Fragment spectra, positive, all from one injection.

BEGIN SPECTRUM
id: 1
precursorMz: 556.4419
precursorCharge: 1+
m_z:83.0862, h:53, id:C6H11+;
m_z:85.1018, h:202, id:C6H13+;
m_z:87.0447, h:66, id:C4H7O2+;
m_z:89.0604, h:999, id:C4H9O2+;
m_z:95.0860, h:47, id:C7H11+;
m_z:109.1018, h:50, id:C8H13+;
m_z:117.0913, h:108, id:C6H13O2+;
m_z:121.1018, h:50, id:C9H13+;
m_z:131.0703, h:84, id:C6H11O3+;
m_z:133.0862, h:542, id:C6H13O3+;
m_z:177.1124, h:149, id:C8H17O4+;
m_z:257.2481, h:70, id:C16H33O2+;
m_z:301.2753, h:52, id:C18H37O3+;
m_z:539.4146, h:75
END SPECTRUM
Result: [M+NH4]+ of C28H58O9; a weak lead is Octaethylene glycol monododecyl ether, CCCCCCCCCCCCOCCOCCOCCOCCOCCOCCOCCOCCO or something close to it. Likely class: Organooxygen compounds. Estimated probability 0.53. RT 652 s.
Possible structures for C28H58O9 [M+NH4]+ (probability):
- 34% Octaethylene glycol monododecyl ether, CCCCCCCCCCCCOCCOCCOCCOCCOCCOCCOCCOCCO
- 66% something else

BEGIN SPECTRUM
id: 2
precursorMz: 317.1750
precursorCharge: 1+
m_z:133.1014, h:334, id:C10H13+ (loss of C9H12O4);
m_z:157.1011, h:303, id:C12H13+ (loss of C7H12O4);
m_z:183.1175, h:290, id:C14H15+ (loss of C5H10O4);
m_z:197.1327, h:312, id:C15H17+ (loss of C4H8O4);
m_z:211.1484, h:325, id:C16H19+ (loss of C3H6O4);
m_z:239.1436, h:355, id:C17H19O+ (loss of C2H6O3);
m_z:243.1382, h:340, id:C16H19O2+ (loss of C3H6O2);
m_z:257.1168, h:358;
m_z:257.1539, h:550, id:C17H21O2+ (loss of C2H4O2);
m_z:271.1697, h:417, id:C18H23O2+ (loss of CH2O2);
m_z:285.1491, h:318, id:C18H21O3+ (loss of CH4O);
m_z:299.1646, h:389, id:C19H23O3+ (loss of H2O);
m_z:299.2007, h:694;
m_z:317.1747, h:999, id:C19H25O4+ (precursor)
END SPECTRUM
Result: C19H25O4+; most likely C19H24O4 as [M+H]+. No structure assigned. Estimated probability 0.72. RT 585 s.

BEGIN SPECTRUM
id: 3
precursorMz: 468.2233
m_z:253.1231, h:445, id:C17H17O2+;
m_z:313.1434, h:559;
m_z:327.1594, h:457, id:C20H23O4+ (loss of C3H11NO5);
m_z:341.1386, h:632, id:C20H21O5+ (loss of C3H13NO4);
m_z:355.1536, h:446;
m_z:359.1485, h:536;
m_z:373.1649, h:728, id:C21H25O6+ (loss of C2H9NO3);
m_z:391.1767, h:527, id:C21H27O7+ (loss of C2H7NO2);
m_z:401.1519, h:526;
m_z:401.2061, h:465, id:C19H31NO8+•;
m_z:419.1690, h:999;
m_z:433.1748, h:648;
m_z:433.2263, h:571;
m_z:451.1929, h:501
END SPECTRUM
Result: Composition C23H34NO9+; not identified further. Estimated probability 1.00. RT 495 s.

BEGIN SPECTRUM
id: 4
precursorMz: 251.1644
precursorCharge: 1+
m_z:139.0392, h:173, id:C7H7O3+ (loss of C8H16);
m_z:195.1019, h:847, id:C11H15O3+ (loss of C4H8);
m_z:209.1170, h:43;
m_z:251.1644, h:999, id:C15H23O3+ (precursor)
END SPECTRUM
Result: [M+H]+ of C15H22O3; best candidate, uncertain: 3,5-Di-Tert-Butyl-4-Hydroxybenzoic Acid, CC(C)(C)c1cc(C(=O)O)cc(C(C)(C)C)c1O. Likely class: Benzene and substituted derivatives. Estimated probability 0.57. RT 582 s.
Possible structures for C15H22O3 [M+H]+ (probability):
- 57% 3,5-Di-Tert-Butyl-4-Hydroxybenzoic Acid, CC(C)(C)c1cc(C(=O)O)cc(C(C)(C)C)c1O
- 43% something else

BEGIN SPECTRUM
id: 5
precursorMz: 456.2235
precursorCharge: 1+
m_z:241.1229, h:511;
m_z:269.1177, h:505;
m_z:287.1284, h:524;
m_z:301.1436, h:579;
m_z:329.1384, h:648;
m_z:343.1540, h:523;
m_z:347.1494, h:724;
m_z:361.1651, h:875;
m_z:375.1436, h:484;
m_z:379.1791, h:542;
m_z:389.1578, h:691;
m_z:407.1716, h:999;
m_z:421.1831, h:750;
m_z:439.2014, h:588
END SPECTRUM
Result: Composition C22H34NO9+; not identified further. RT 496 s.

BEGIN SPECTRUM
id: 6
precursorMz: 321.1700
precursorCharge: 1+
m_z:159.1170, h:361, id:C12H15+ (loss of C6H10O5);
m_z:173.0963, h:388, id:C12H13O+ (loss of C6H12O4);
m_z:187.1117, h:388, id:C13H15O+ (loss of C5H10O4);
m_z:201.0914, h:432, id:C13H13O2+ (loss of C5H12O3);
m_z:201.1275, h:320, id:C14H17O+ (loss of C4H8O4);
m_z:215.1423, h:343;
m_z:229.1226, h:351, id:C15H17O2+ (loss of C3H8O3);
m_z:243.1378, h:483;
m_z:257.1543, h:383, id:C17H21O2+ (loss of CH2O2 + H2O);
m_z:261.1495, h:482, id:C16H21O3+ (loss of C2H4O2);
m_z:275.1645, h:420, id:C17H23O3+ (loss of CH2O2);
m_z:289.1441, h:374, id:C17H21O4+ (loss of CH4O);
m_z:303.1594, h:519, id:C18H23O4+ (loss of H2O);
m_z:321.1701, h:999, id:C18H25O5+ (precursor)
END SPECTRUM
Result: C18H25O5+; most likely C18H24O5 as [M+H]+. No structure assigned. Estimated probability 0.85. RT 520 s.

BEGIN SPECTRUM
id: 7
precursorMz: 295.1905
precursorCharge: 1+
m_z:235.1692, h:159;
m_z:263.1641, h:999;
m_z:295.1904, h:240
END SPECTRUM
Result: C17H27O4+; most likely C17H26O4 as [M+H]+. No structure assigned. RT 590 s.

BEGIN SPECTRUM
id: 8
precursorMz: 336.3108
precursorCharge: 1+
m_z:85.1019, h:161, id:C6H13+;
m_z:89.0604, h:999;
m_z:97.1019, h:36;
m_z:107.0707, h:59, id:C4H11O3+;
m_z:133.0862, h:286;
m_z:151.0967, h:664, id:C6H15O4+ (loss of C12H27N);
m_z:319.2840, h:196
END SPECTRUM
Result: [M+NH4]+ of C18H38O4; probably Triethylene Glycol Monododecyl Ether, CCCCCCCCCCCCOCCOCCOCCO or a near isomer. Likely class: Organooxygen compounds. Estimated probability 0.72. RT 656 s.
Possible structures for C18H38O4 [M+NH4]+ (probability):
- 72% Triethylene Glycol Monododecyl Ether, CCCCCCCCCCCCOCCOCCOCCO
- 6% 2-[2-[2-(10-methylundecoxy)ethoxy]ethoxy]ethanol, CC(C)CCCCCCCCCOCCOCCOCCO
- 5% 2-[2-[2-(3-methylundecoxy)ethoxy]ethoxy]ethanol, CCCCCCCCC(C)CCOCCOCCOCCO
- 4% 2-[2-[2-(9-methylundecoxy)ethoxy]ethoxy]ethanol, CCC(C)CCCCCCCCOCCOCCOCCO
- 3% 2-[2-[2-(5-methylundecoxy)ethoxy]ethoxy]ethanol, CCCCCCC(C)CCCCOCCOCCOCCO
- 10% something else

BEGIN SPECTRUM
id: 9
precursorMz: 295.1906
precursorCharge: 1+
m_z:99.0448, h:358, id:C5H7O2+ (loss of C12H20O2);
m_z:107.0859, h:196, id:C8H11+ (loss of C9H16O4);
m_z:121.1015, h:155, id:C9H13+ (loss of C8H14O4);
m_z:133.1014, h:179, id:C10H13+ (loss of C7H14O4);
m_z:161.0966, h:176, id:C11H13O+ (loss of C6H14O3);
m_z:179.1071, h:284, id:C11H15O2+ (loss of C6H12O2);
m_z:207.1016, h:999, id:C12H15O3+ (loss of C5H12O);
m_z:221.1155, h:217;
m_z:235.1691, h:208;
m_z:245.1545, h:206, id:C16H21O2+ (loss of CH6O2);
m_z:263.1644, h:918, id:C16H23O3+ (loss of CH4O);
m_z:277.1812, h:161, id:C17H25O3+ (loss of H2O);
m_z:277.2169, h:223;
m_z:295.1921, h:411, id:C17H27O4+ (precursor)
END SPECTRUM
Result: C17H27O4+; most likely C17H26O4 as [M+H]+. No structure assigned. Estimated probability 0.83. RT 596 s.

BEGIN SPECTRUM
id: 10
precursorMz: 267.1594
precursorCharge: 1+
m_z:81.0706, h:199, id:C6H9+ (loss of C9H14O4);
m_z:95.0860, h:201, id:C7H11+ (loss of C8H12O4);
m_z:105.0705, h:135, id:C8H9+ (loss of C7H14O4);
m_z:109.0653, h:182, id:C7H9O+ (loss of C8H14O3);
m_z:109.1015, h:132, id:C8H13+ (loss of C7H10O4);
m_z:123.0807, h:195, id:C8H11O+ (loss of C7H12O3);
m_z:133.1017, h:149, id:C10H13+ (loss of C5H10O4);
m_z:151.0756, h:185, id:C9H11O2+ (loss of C6H12O2);
m_z:179.1435, h:217, id:C12H19O+ (loss of C3H4O3);
m_z:193.1224, h:999, id:C12H17O2+ (loss of C3H6O2);
m_z:207.1174, h:162;
m_z:207.1744, h:131;
m_z:235.1342, h:149, id:C14H19O3+ (loss of CH4O);
m_z:235.1701, h:219
END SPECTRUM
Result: C15H23O4+; most likely C15H22O4 as [M+H]+. No structure assigned. A better scan would help confirm this. Estimated probability 0.84. RT 607 s.

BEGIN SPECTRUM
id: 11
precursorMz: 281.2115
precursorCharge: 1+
m_z:87.0448, h:158, id:C4H7O2+ (loss of C13H22O);
m_z:115.0394, h:999, id:C5H7O3+ (loss of C12H22);
m_z:119.0496, h:159, id:C8H7O+ (loss of C9H22O2);
m_z:119.0859, h:207, id:C9H11+ (loss of C8H18O3);
m_z:133.1013, h:249, id:C10H13+ (loss of C7H16O3);
m_z:137.0962, h:121, id:C9H13O+ (loss of C8H16O2);
m_z:147.1170, h:124, id:C11H15+ (loss of C6H14O3);
m_z:151.1118, h:203, id:C10H15O+ (loss of C7H14O2);
m_z:163.0755, h:213;
m_z:175.0756, h:714;
m_z:179.1068, h:203, id:C11H15O2+ (loss of C6H14O);
m_z:193.1226, h:268, id:C12H17O2+ (loss of C5H12O);
m_z:263.1433, h:626;
m_z:281.2118, h:296, id:C17H29O3+ (precursor)
END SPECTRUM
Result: Tentative composition C17H29O3+. Estimated probability 0.81. RT 615 s.

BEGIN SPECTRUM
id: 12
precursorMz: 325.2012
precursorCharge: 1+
m_z:95.0862, h:46, id:C7H11+;
m_z:111.0445, h:72, id:C6H7O2+;
m_z:119.0860, h:47, id:C9H11+;
m_z:153.0549, h:106, id:C8H9O3+ (loss of C10H20O2);
m_z:167.0855, h:89, id:C13H11+ (loss of C5H18O5);
m_z:191.1070, h:80, id:C12H15O2+ (loss of C6H14O3);
m_z:195.0808, h:89;
m_z:209.1174, h:999, id:C12H17O3+ (loss of C6H12O2);
m_z:223.0758, h:245;
m_z:237.1122, h:900, id:C13H17O4+ (loss of C5H12O);
m_z:251.0706, h:219;
m_z:265.1229, h:68;
m_z:269.1383, h:177;
m_z:293.1788, h:71
END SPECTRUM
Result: C18H29O5+; most likely C18H28O5 as [M+H]+. No structure assigned. A better scan would help confirm this. Estimated probability 0.70. RT 612 s.

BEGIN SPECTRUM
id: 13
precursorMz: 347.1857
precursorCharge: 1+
m_z:118.0866, h:773;
m_z:119.0861, h:269, id:C9H11+;
m_z:157.1015, h:316, id:C12H13+ (loss of C8H14O5);
m_z:227.1432, h:296, id:C16H19O+ (loss of C4H8O4);
m_z:241.1589, h:352, id:C17H21O+ (loss of C3H6O4);
m_z:255.1387, h:275, id:C17H19O2+ (loss of C3H8O3);
m_z:269.1545, h:430, id:C18H21O2+ (loss of C2H6O3);
m_z:287.1289, h:320, id:C17H19O4+ (loss of C3H8O);
m_z:287.1651, h:376, id:C18H23O3+ (loss of C2H4O2);
m_z:301.1808, h:302, id:C19H25O3+ (loss of CH2O2);
m_z:311.1647, h:311, id:C20H23O3+ (loss of 2 H2O);
m_z:315.1597, h:447, id:C19H23O4+ (loss of CH4O);
m_z:329.1754, h:518, id:C20H25O4+ (loss of H2O);
m_z:347.1862, h:999, id:C20H27O5+ (precursor)
END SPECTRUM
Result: Composition C20H27O5+; not identified further. Estimated probability 1.00. RT 560 s.

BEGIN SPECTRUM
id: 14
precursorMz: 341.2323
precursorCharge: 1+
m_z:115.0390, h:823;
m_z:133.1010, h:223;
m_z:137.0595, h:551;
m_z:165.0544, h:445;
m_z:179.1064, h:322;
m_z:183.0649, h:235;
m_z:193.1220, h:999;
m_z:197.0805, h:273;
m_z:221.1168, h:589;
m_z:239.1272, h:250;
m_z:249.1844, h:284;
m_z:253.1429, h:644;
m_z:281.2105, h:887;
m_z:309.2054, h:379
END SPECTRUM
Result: Tentative composition C19H33O5+. This ion alone may not settle the call. RT 633 s.

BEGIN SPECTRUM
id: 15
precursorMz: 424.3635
m_z:81.0707, h:62, id:C6H9+;
m_z:85.1019, h:332, id:C6H13+;
m_z:89.0604, h:999;
m_z:93.0708, h:61, id:C7H9+;
m_z:95.0863, h:90, id:C7H11+;
m_z:109.1019, h:88, id:C8H13+;
m_z:119.0861, h:63, id:C9H11+;
m_z:121.1018, h:101, id:C9H13+;
m_z:133.0862, h:784;
m_z:145.1014, h:66, id:C11H13+;
m_z:151.0967, h:113, id:C6H15O4+;
m_z:177.1127, h:105;
m_z:239.1490, h:544, id:C10H23O6+ (loss of C12H27N);
m_z:407.3375, h:151, id:C22H47O6+ (loss of NH3)
END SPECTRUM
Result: [M+NH4]+ of C22H46O6; probably Laureth-5, CCCCCCCCCCCCOCCOCCOCCOCCOCCO or a near isomer. Likely class: Organooxygen compounds. Estimated probability 0.78. RT 649 s.
Possible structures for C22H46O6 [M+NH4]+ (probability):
- 78% Laureth-5, CCCCCCCCCCCCOCCOCCOCCOCCOCCO
- 22% something else

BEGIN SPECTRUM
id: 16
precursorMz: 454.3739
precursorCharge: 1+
m_z:85.1018, h:192, id:C6H13+;
m_z:89.0604, h:999, id:C4H9O2+;
m_z:97.1019, h:60, id:C7H13+;
m_z:107.0859, h:94, id:C8H11+;
m_z:109.1017, h:73, id:C8H13+;
m_z:121.1013, h:76, id:C9H13+;
m_z:127.1123, h:63, id:C8H15O+;
m_z:133.0862, h:562, id:C6H13O3+;
m_z:177.1126, h:128, id:C8H17O4+;
m_z:237.1132, h:49;
m_z:243.2326, h:77, id:C15H31O2+;
m_z:283.1752, h:128, id:C12H27O7+ (loss of C11H25N);
m_z:405.2296, h:134;
m_z:437.3471, h:218
END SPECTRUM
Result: [M+NH4]+ of C23H48O7; a weak lead is CCCCCCCCCCCOCCOCCOCCOCCOCCOCCO or something close to it. Estimated probability 0.62. RT 633 s.
Possible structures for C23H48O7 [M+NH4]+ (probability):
- 62% CCCCCCCCCCCOCCOCCOCCOCCOCCOCCO
- 38% something else

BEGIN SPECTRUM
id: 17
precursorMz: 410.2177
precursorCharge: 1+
m_z:255.1393, h:407;
m_z:269.1540, h:337, id:C18H21O2+ (loss of C3H11NO5);
m_z:283.1332, h:349, id:C18H19O3+ (loss of C3H13NO4);
m_z:297.1490, h:343, id:C19H21O3+ (loss of C2H11NO4);
m_z:301.1435, h:445, id:C18H21O4+ (loss of C3H11NO3);
m_z:315.1593, h:673, id:C19H23O4+ (loss of C2H9NO3);
m_z:333.1330, h:354;
m_z:333.1701, h:559, id:C19H25O5+ (loss of C2H7NO2);
m_z:343.1538, h:544;
m_z:343.1920, h:410;
m_z:347.1855, h:364, id:C20H27O5+ (loss of CH5NO2);
m_z:361.1645, h:999;
m_z:375.1793, h:728;
m_z:393.1909, h:761, id:C21H29O7+ (loss of NH3)
END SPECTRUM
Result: C21H32NO7+; most likely C21H28O7 as [M+NH4]+. No structure assigned. Estimated probability 0.97. RT 556 s.

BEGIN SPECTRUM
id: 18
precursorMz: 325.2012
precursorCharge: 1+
m_z:81.0706, h:573, id:C6H9+;
m_z:95.0863, h:737, id:C7H11+;
m_z:107.0861, h:759, id:C8H11+;
m_z:109.1016, h:683, id:C8H13+;
m_z:119.0860, h:818, id:C9H11+;
m_z:121.1014, h:685, id:C9H13+;
m_z:133.1018, h:689, id:C10H13+ (loss of C8H16O5);
m_z:145.1011, h:670, id:C11H13+ (loss of C7H16O5);
m_z:159.1171, h:718, id:C12H15+ (loss of C6H14O5);
m_z:173.0963, h:999, id:C12H13O+ (loss of C6H16O4);
m_z:187.1118, h:733;
m_z:191.1069, h:692, id:C12H15O2+ (loss of C6H14O3);
m_z:247.1695, h:839, id:C16H23O2+ (loss of C2H6O3);
m_z:265.1215, h:716
END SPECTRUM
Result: Tentative composition C18H29O5+. Estimated probability 0.80. RT 592 s.

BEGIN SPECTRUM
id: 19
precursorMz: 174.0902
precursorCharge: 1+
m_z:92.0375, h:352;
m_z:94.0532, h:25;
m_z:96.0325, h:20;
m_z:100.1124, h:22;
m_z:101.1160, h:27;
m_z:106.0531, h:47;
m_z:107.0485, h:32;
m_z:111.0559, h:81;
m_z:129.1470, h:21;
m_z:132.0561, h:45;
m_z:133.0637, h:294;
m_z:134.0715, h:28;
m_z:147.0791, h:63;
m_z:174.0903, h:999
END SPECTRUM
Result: Neutral losses: HCN to 147.0791. Low-mass fragments fit 134.0715 C7H8N3+, 132.0561 C7H6N3+, 100.1124 C6H14N+. Formula: undetermined. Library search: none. RT 660 s.

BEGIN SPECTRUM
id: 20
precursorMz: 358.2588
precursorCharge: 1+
m_z:88.0763, h:224;
m_z:106.0867, h:170;
m_z:115.0394, h:355, id:C5H7O3+;
m_z:137.0598, h:201, id:C8H9O2+;
m_z:165.0547, h:190, id:C9H9O3+ (loss of C10H27NO2);
m_z:193.1225, h:495, id:C12H17O2+ (loss of C7H19NO3);
m_z:197.0812, h:170;
m_z:221.1173, h:385;
m_z:239.1277, h:204;
m_z:249.1854, h:212, id:C16H25O2+ (loss of C3H11NO3);
m_z:253.1436, h:621;
m_z:281.2114, h:851, id:C17H29O3+ (loss of C2H7NO2);
m_z:309.2064, h:999, id:C18H29O4+ (loss of CH7NO);
m_z:340.3576, h:254
END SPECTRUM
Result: Tentative composition C19H36NO5+. Estimated probability 0.85. RT 634 s.

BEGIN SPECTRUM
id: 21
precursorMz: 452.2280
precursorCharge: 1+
m_z:297.1485, h:543;
m_z:311.1641, h:534;
m_z:315.1592, h:485, id:C19H23O4+ (loss of C4H11NO4);
m_z:325.1426, h:487;
m_z:339.1587, h:562;
m_z:343.1548, h:489, id:C20H23O5+ (loss of C3H11NO3);
m_z:357.1703, h:881, id:C21H25O5+ (loss of C2H9NO3);
m_z:371.1848, h:478;
m_z:375.1824, h:603, id:C21H27O6+ (loss of C2H7NO2);
m_z:385.1630, h:716;
m_z:389.1965, h:519, id:C22H29O6+ (loss of CH5NO2);
m_z:403.1778, h:871, id:C22H27O7+ (loss of CH7NO);
m_z:417.1889, h:999;
m_z:435.2036, h:986, id:C23H31O8+ (loss of NH3)
END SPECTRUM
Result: Composition C23H34NO8+; not identified further. Estimated probability 1.00. RT 498 s.

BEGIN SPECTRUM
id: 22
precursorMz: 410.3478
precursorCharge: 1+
m_z:85.1018, h:188, id:C6H13+;
m_z:89.0603, h:999;
m_z:97.1017, h:34;
m_z:133.0860, h:559;
m_z:151.0966, h:43, id:C6H15O4+;
m_z:177.1122, h:93;
m_z:195.1227, h:34;
m_z:239.1489, h:218, id:C10H23O6+ (loss of C11H25N);
m_z:243.2319, h:55;
m_z:393.3211, h:281
END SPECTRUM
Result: [M+NH4]+ of C21H44O6; a weak lead is 2-[2-[2-[2-(2-undecoxyethoxy)ethoxy]ethoxy]ethoxy]ethanol, CCCCCCCCCCCOCCOCCOCCOCCOCCO or something close to it. Likely class: Organooxygen compounds. Estimated probability 0.66. RT 637 s.
Possible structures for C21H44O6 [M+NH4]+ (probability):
- 66% 2-[2-[2-[2-(2-undecoxyethoxy)ethoxy]ethoxy]ethoxy]ethanol, CCCCCCCCCCCOCCOCCOCCOCCOCCO
- 5% CC(C)CCCCCCCCOCCOCCOCCOCCOCCO
- 29% something else

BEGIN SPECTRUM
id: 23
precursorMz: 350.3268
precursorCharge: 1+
m_z:85.1019, h:254, id:C6H13+;
m_z:89.0604, h:890;
m_z:107.0709, h:46, id:C4H11O3+;
m_z:133.0862, h:266;
m_z:151.0968, h:999, id:C6H15O4+ (loss of C13H29N);
m_z:305.2696, h:40, id:C17H37O4+ (loss of C2H7N);
m_z:333.3007, h:167, id:C19H41O4+ (loss of NH3)
END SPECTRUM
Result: [M+NH4]+ of C19H40O4; a weak lead is 2-[2-(2-tridecoxyethoxy)ethoxy]ethanol, CCCCCCCCCCCCCOCCOCCOCCO or something close to it. Likely class: Organooxygen compounds. Estimated probability 0.57. RT 657 s.
Possible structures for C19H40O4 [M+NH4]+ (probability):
- 57% 2-[2-(2-tridecoxyethoxy)ethoxy]ethanol, CCCCCCCCCCCCCOCCOCCOCCO
- 43% something else

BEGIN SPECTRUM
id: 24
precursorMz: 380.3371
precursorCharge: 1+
m_z:85.1019, h:154, id:C6H13+;
m_z:89.0604, h:999;
m_z:107.0708, h:53, id:C4H11O3+;
m_z:133.0862, h:367;
m_z:151.0968, h:56, id:C6H15O4+;
m_z:177.1123, h:77;
m_z:195.1230, h:298, id:C8H19O5+ (loss of C12H27N);
m_z:257.2486, h:32;
m_z:363.3110, h:313, id:C20H43O5+ (loss of NH3)
END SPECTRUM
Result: [M+NH4]+ of C20H42O5; probably 3,6,9,12-Tetraoxatetracosan-1-ol, CCCCCCCCCCCCOCCOCCOCCOCCO or a near isomer. Likely class: Organooxygen compounds. Estimated probability 0.83. RT 656 s.
Possible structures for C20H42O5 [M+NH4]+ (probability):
- 83% 3,6,9,12-Tetraoxatetracosan-1-ol, CCCCCCCCCCCCOCCOCCOCCOCCO
- 6% 2-[2-[2-[2-(3-methylundecoxy)ethoxy]ethoxy]ethoxy]ethanol, CCCCCCCCC(C)CCOCCOCCOCCOCCO
- 11% something else

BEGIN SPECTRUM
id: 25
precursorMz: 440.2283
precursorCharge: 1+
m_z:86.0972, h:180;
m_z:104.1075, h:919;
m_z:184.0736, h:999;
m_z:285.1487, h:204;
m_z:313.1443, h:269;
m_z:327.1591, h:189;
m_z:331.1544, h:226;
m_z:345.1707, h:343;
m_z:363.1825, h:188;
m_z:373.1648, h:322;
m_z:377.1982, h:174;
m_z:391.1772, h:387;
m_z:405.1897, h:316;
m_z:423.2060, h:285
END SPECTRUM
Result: Ranked ion formulas (unconfirmed): C22H34NO8+ (score 0.66, explains 70%). Assuming C22H34NO8+: fragments: 391.1772 C21H27O7+, 377.1982 C21H29O6+, 373.1648 C21H25O6+, 363.1825 C20H27O6+, 345.1707 C20H25O5+, 331.1544 C19H23O5+, 313.1443 C19H21O4+. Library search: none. RT 530 s.

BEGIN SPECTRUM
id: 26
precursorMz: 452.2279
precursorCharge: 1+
m_z:283.1698, h:386, id:C19H23O2+ (loss of C4H11NO6);
m_z:297.1489, h:477;
m_z:315.1595, h:374, id:C19H23O4+ (loss of C4H11NO4);
m_z:325.1436, h:431, id:C20H21O4+ (loss of C3H13NO4);
m_z:329.1758, h:376, id:C20H25O4+ (loss of C3H9NO4);
m_z:339.1588, h:485;
m_z:343.1542, h:482, id:C20H23O5+ (loss of C3H11NO3);
m_z:357.1703, h:839, id:C21H25O5+ (loss of C2H9NO3);
m_z:375.1813, h:599, id:C21H27O6+ (loss of C2H7NO2);
m_z:385.1648, h:541, id:C22H25O6+ (loss of CH9NO2);
m_z:389.1976, h:475, id:C22H29O6+ (loss of CH5NO2);
m_z:403.1759, h:983, id:C22H27O7+ (loss of CH7NO);
m_z:417.1872, h:999;
m_z:435.2034, h:843, id:C23H31O8+ (loss of NH3)
END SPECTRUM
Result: Composition C23H34NO8+; not identified further. Likely class: Prenol lipids. Estimated probability 0.99. RT 504 s.

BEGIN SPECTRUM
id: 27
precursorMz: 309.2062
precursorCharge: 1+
m_z:85.0291, h:416, id:C4H5O2+;
m_z:95.0862, h:527, id:C7H11+;
m_z:109.1014, h:474, id:C8H13+;
m_z:115.0394, h:908, id:C5H7O3+ (loss of C13H22O);
m_z:119.0860, h:469, id:C9H11+ (loss of C9H18O4);
m_z:133.1015, h:725, id:C10H13+ (loss of C8H16O4);
m_z:147.1170, h:562, id:C11H15+ (loss of C7H14O4);
m_z:165.0550, h:414, id:C9H9O3+ (loss of C9H20O);
m_z:175.1119, h:469, id:C12H15O+ (loss of C6H14O3);
m_z:179.1067, h:386, id:C11H15O2+ (loss of C7H14O2);
m_z:193.1225, h:999, id:C12H17O2+ (loss of C6H12O2);
m_z:209.1172, h:835, id:C12H17O3+ (loss of C6H12O);
m_z:221.1168, h:857;
m_z:277.1801, h:799, id:C17H25O3+ (loss of CH4O)
END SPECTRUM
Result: C18H29O4+; most likely C18H28O4 as [M+H]+. No structure assigned. Estimated probability 0.81. RT 629 s.

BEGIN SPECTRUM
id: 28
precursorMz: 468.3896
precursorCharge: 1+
m_z:81.0705, h:52, id:C6H9+;
m_z:83.0863, h:44, id:C6H11+;
m_z:85.1018, h:157, id:C6H13+;
m_z:89.0604, h:999;
m_z:95.0864, h:46, id:C7H11+;
m_z:97.1019, h:61, id:C7H13+;
m_z:107.0863, h:56, id:C8H11+;
m_z:111.1174, h:43, id:C8H15+;
m_z:133.0863, h:487;
m_z:159.1173, h:41, id:C12H15+;
m_z:177.1124, h:165;
m_z:257.2487, h:81, id:C16H33O2+;
m_z:283.1751, h:142;
m_z:451.3613, h:176
END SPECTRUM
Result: C24H54NO7+; most likely C24H50O7 as [M+NH4]+. No structure assigned. Likely class: Organooxygen compounds. Estimated probability 0.79. RT 655 s.
Possible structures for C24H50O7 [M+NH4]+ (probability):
- 38% Hexaethylene glycol monododecyl ether, CCCCCCCCCCCCOCCOCCOCCOCCOCCOCCO
- 5% CCCCCCCCCCC(C)OCCOCCOCCOCCOCCOCCO (in silico)
- 57% something else

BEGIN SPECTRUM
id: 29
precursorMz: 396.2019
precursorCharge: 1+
m_z:241.1233, h:454;
m_z:255.1391, h:402, id:C17H19O2+ (loss of C3H11NO5);
m_z:259.1331, h:440, id:C16H19O3+ (loss of C4H11NO4);
m_z:273.1493, h:453, id:C17H21O3+ (loss of C3H9NO4);
m_z:287.1282, h:451, id:C17H19O4+ (loss of C3H11NO3);
m_z:301.1443, h:752, id:C18H21O4+ (loss of C2H9NO3);
m_z:315.1595, h:407, id:C19H23O4+ (loss of CH7NO3);
m_z:319.1546, h:723, id:C18H23O5+ (loss of C2H7NO2);
m_z:329.1389, h:552, id:C19H21O5+ (loss of CH9NO2);
m_z:333.1702, h:929, id:C19H25O5+ (loss of CH5NO2);
m_z:347.1500, h:733, id:C19H23O6+ (loss of CH7NO);
m_z:361.1644, h:999;
m_z:361.2023, h:609;
m_z:379.1754, h:865, id:C20H27O7+ (loss of NH3)
END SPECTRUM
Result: C20H30NO7+; most likely C20H26O7 as [M+NH4]+. No structure assigned. Estimated probability 0.97. RT 493 s.

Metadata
Source given for the study: environmental samples
Acquired on: Q Exactive
Preparation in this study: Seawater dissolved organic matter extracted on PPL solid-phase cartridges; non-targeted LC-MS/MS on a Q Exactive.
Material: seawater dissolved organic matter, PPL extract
Extract: PPL solid-phase extraction
Setting: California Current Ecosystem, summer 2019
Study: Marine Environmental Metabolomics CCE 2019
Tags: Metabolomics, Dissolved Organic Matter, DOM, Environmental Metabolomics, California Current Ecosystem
